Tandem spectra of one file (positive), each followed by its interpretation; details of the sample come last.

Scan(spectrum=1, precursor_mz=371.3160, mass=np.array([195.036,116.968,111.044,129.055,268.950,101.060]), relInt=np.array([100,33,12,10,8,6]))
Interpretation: Peaks explained: 129.055 C6H9O3+, 111.044 C6H7O2+. Composition C22H43O4+; not identified further. Some main peaks are unassigned, so the spectrum may be mixed. Eluted at 1821 s.

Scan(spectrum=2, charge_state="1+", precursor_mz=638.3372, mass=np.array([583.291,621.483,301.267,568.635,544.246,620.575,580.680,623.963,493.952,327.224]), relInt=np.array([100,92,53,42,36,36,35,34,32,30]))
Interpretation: Best ion formula, uncertain: C33H54NO7P2+. Another ion of the same compound would help confirm this. Eluted at 2109 s.

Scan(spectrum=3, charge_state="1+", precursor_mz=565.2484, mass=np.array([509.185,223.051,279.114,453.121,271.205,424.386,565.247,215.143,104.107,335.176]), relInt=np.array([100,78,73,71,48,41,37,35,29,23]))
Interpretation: Neutral losses: C4H8 to 509.185. Fragment formulas: 509.185 C25H35O7P2+, 453.121 C21H27O7P2+, 279.114 C15H20O3P+, 271.205 C19H27O+, 223.051 C11H12O3P+, 215.143 C15H19O+. Best ion formula, uncertain: C29H43O7P2+. Eluted at 2057 s.

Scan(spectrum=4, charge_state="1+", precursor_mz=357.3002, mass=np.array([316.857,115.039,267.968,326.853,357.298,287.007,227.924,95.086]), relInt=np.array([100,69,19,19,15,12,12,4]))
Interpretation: Fragments: 115.039 C5H7O3+, 95.086 C7H11+. Best ion formula, uncertain: C21H41O4+. Eluted at 1830 s.

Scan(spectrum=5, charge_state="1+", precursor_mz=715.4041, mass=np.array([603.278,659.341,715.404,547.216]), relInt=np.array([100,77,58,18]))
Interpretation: Neutral losses: C4H8 to 659.341. Ranked ion formulas (unconfirmed): C40H59O11+, score 0.45. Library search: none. Eluted at 1864 s.

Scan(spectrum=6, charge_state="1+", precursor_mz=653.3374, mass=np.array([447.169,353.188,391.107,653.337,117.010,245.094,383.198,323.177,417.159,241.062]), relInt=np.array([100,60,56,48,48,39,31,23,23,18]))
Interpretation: Best ion formula, uncertain: C34H55O8P2+. Eluted at 1871 s.

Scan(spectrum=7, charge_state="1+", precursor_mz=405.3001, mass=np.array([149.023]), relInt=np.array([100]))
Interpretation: Best ion formula, uncertain: C25H41O4+. Eluted at 1879 s.
Possible structures for C25H40O4 [M+H]+ (probability): 2-(2,14-dimethylpentadecan-4-yloxycarbonyl)benzoic acid, CC(C)CCCCCCCCCC(CC(C)C)OC(=O)c1ccccc1C(=O)O 0.11 | 2-(5-ethyl-13-methyltetradecan-7-yl)oxycarbonylbenzoic acid, CCCCC(CC)CC(CCCCCC(C)C)OC(=O)c1ccccc1C(=O)O 0.07 | 2-(3,14-dimethylpentadecan-4-yloxycarbonyl)benzoic acid, CCC(C)C(CCCCCCCCCC(C)C)OC(=O)c1ccccc1C(=O)O 0.06 | 2-(2-methylhexadecan-8-yloxycarbonyl)benzoic acid, CCCCCCCCC(CCCCCC(C)C)OC(=O)c1ccccc1C(=O)O 0.06 | 2-(2-methylhexadecan-4-yloxycarbonyl)benzoic acid, CCCCCCCCCCCCC(CC(C)C)OC(=O)c1ccccc1C(=O)O 0.06 | something else 0.64

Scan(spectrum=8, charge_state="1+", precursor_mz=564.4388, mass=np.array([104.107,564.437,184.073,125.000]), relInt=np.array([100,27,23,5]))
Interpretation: Likely formula C30H62NO6P ([M+H]+, ion C30H63NO6P+). Eluted at 1883 s.

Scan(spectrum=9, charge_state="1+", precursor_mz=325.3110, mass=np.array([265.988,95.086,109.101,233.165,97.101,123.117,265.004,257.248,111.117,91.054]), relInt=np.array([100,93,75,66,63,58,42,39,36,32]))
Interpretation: Neutral losses: C5H8 to 257.248. Small ions: 123.117 C9H15+, 111.117 C8H15+, 109.101 C8H13+, 97.101 C7H13+, 95.086 C7H11+. Formula: undetermined. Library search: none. Eluted at 1912 s.

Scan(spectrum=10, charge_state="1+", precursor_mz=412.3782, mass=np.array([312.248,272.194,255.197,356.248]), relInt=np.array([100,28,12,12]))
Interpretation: Best ion formula, uncertain: C25H50NO3+. This scan alone may not settle the call. Some main peaks are unassigned, so the spectrum may be mixed. Eluted at 1896 s.

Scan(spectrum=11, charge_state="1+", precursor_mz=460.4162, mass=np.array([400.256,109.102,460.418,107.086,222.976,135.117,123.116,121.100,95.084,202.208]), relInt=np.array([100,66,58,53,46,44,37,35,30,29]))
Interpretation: Best ion formula, uncertain: C30H54NO2+. This scan alone may not settle the call. Eluted at 2067 s.

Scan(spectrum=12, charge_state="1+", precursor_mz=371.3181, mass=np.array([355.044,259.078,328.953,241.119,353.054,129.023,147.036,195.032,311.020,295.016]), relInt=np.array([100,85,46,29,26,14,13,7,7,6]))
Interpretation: Best ion formula, uncertain: C22H43O4+. This scan alone may not settle the call. Some main peaks are unassigned, so the spectrum may be mixed. Eluted at 1949 s.

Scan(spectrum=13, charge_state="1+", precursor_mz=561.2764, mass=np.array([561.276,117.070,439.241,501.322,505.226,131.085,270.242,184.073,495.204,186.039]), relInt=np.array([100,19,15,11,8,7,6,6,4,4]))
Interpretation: Small ions: 131.085 C10H11+, 117.070 C9H9+. Formula: undetermined. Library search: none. Eluted at 1812 s.

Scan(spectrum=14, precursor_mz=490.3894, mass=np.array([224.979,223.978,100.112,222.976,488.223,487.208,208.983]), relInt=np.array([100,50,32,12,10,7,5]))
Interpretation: Best ion formula, uncertain: C30H52NO4+. This scan alone may not settle the call. Some main peaks are unassigned, so the spectrum may be mixed. Eluted at 1792 s.

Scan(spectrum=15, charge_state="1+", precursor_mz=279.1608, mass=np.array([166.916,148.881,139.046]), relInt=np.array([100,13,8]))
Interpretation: Best ion formula, uncertain: C16H23O4+. This scan alone may not settle the call. Some main peaks are unassigned, so the spectrum may be mixed. Eluted at 1795 s.

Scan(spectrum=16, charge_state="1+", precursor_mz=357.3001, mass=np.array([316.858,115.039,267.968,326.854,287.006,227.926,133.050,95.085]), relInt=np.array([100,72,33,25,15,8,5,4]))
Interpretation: Main product ions: 133.050 C5H9O4+, 115.039 C5H7O3+, 95.085 C7H11+. Best ion formula, uncertain: C21H41O4+. Eluted at 1971 s.

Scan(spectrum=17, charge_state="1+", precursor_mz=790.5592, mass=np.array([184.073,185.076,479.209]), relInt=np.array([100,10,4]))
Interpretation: Best ion formula, uncertain: C42H81NO10P+. This scan alone may not settle the call. Eluted at 1961 s.

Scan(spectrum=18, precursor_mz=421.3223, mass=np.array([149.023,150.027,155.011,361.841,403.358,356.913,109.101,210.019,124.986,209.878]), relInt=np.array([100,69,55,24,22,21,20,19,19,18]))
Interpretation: Small ions: 109.101 C8H13+. Formula: undetermined. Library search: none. Eluted at 2100 s.

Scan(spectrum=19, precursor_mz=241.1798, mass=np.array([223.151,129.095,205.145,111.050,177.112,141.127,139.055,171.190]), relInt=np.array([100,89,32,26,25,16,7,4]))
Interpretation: Best ion formula, uncertain: C14H25O3+. This scan alone may not settle the call. Some main peaks are unassigned, so the spectrum may be mixed. Eluted at 1851 s.

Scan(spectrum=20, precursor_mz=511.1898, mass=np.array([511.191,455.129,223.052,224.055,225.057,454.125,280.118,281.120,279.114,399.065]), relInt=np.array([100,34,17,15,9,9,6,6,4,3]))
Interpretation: Neutral losses: C4H8 to 455.129. Ranked ion formulas (unconfirmed): C27H31N2O6S+, score 0.09. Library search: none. Eluted at 2009 s.

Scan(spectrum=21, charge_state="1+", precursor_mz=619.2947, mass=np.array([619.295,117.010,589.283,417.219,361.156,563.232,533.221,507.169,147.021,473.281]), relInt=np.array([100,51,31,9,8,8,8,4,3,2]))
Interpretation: Neutral losses: CH2O to 589.283, C4H8 to 563.232. Formula: undetermined. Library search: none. Eluted at 1849 s.

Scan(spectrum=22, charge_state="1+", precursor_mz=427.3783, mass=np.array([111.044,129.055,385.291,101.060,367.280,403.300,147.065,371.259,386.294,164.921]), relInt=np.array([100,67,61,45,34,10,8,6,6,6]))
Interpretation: Main product ions: 147.065 C6H11O4+, 129.055 C6H9O3+, 111.044 C6H7O2+, 101.060 C5H9O2+. Likely formula C26H50O4 ([M+H]+, ion C26H51O4+). Likely class: Fatty Acyls. Eluted at 1776 s.
Possible structures for C26H50O4 [M+H]+ (probability): bis(8-methylnonyl) hexanedioate, CC(C)CCCCCCCOC(=O)CCCCC(=O)OCCCCCCCC(C)C 0.21 | didecyl hexanedioate, CCCCCCCCCCOC(=O)CCCCC(=O)OCCCCCCCCCC 0.08 | bis(5-methyl-2-propan-2-ylhexyl) hexanedioate, CC(C)CCC(COC(=O)CCCCC(=O)OCC(CCC(C)C)C(C)C)C(C)C 0.03 | something else 0.68

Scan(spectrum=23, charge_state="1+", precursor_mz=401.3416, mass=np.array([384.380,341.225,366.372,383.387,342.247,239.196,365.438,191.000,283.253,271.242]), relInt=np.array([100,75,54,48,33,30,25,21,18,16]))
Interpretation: Best ion formula, uncertain: C27H45O2+. Some main peaks are unassigned, so the spectrum may be mixed. Eluted at 1781 s.

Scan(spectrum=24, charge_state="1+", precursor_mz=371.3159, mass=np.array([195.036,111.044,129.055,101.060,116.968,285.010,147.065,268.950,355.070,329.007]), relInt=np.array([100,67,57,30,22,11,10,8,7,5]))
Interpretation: Assigned ions: 147.065 C6H11O4+, 129.055 C6H9O3+, 111.044 C6H7O2+, 101.060 C5H9O2+. Composition C22H43O4+; not identified further. Eluted at 1878 s.

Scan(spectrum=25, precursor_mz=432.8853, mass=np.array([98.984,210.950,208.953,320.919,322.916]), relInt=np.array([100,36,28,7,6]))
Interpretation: Reads as inorganic or metal-containing ion. Eluted at 1828 s.

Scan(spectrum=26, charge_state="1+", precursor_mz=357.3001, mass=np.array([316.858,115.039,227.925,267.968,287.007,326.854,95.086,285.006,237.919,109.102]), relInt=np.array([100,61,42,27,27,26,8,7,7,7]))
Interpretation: Fragments: 115.039 C5H7O3+, 95.086 C7H11+. Best ion formula, uncertain: C21H41O4+. Some main peaks are unassigned, so the spectrum may be mixed. Eluted at 1906 s.

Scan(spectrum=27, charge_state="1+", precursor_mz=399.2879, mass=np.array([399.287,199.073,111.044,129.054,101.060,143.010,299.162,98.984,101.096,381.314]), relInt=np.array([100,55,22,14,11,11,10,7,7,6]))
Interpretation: Small ions: 101.060 C5H9O2+. Ranked ion formulas (unconfirmed): C24H40NaO3+, score 0.26. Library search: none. Eluted at 1911 s.

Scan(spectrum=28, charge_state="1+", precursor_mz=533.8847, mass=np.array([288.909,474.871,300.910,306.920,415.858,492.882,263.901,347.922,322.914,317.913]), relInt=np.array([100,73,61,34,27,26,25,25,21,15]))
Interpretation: Reads as inorganic or metal-containing ion. Eluted at 2109 s.

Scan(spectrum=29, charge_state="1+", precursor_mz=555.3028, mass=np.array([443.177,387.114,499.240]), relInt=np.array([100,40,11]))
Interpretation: Neutral losses: C4H8 to 499.240. Peaks explained: 499.240 C32H36O3P+, 443.177 C28H28O3P+, 387.114 C24H20O3P+. Likely formula C36H43O3P ([M+H]+, ion C36H44O3P+). Eluted at 2088 s.

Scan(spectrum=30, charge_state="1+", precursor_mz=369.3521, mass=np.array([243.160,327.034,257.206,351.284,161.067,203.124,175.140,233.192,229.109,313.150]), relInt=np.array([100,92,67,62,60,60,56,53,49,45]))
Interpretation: Composition C27H45+; not identified further. This scan alone may not settle the call. Some main peaks are unassigned, so the spectrum may be mixed. Eluted at 1963 s.

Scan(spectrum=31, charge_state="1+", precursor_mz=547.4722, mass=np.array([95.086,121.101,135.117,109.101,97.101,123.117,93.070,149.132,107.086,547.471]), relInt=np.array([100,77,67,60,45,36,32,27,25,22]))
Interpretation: Assigned ions: 135.117 C10H15+, 121.101 C9H13+, 95.086 C7H11+. Likely formula C35H64O5 ([M+H-H2O]+, ion C35H63O4+). Eluted at 1982 s.

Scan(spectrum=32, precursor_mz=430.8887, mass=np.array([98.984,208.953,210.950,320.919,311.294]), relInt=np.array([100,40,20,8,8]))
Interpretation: Reads as inorganic or metal-containing ion. Eluted at 1819 s.

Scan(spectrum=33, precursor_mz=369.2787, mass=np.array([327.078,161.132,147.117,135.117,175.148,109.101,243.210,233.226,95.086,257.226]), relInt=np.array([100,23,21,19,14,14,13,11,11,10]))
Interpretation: Small ions: 161.132 C12H17+, 147.117 C11H15+, 135.117 C10H15+, 109.101 C8H13+, 95.086 C7H11+. Formula: undetermined. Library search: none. Eluted at 1899 s.

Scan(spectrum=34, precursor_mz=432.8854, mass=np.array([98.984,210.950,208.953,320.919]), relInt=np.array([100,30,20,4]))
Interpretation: Reads as inorganic or metal-containing ion. Eluted at 1966 s.

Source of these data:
Organism: Homo sapiens
Mass spectrometer: LTQ Orbitrap Velos
Extract: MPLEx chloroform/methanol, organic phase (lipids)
Time: 12 h
Treatment: pandemic H1N1 influenza virus (Cal04)
Method: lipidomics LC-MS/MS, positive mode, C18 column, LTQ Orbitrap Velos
Strain: Calu-3
Material: cultured lung cells, lipid extract
Study: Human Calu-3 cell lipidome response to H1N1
Tags: omics, lipidomics, H7N9
MassIVE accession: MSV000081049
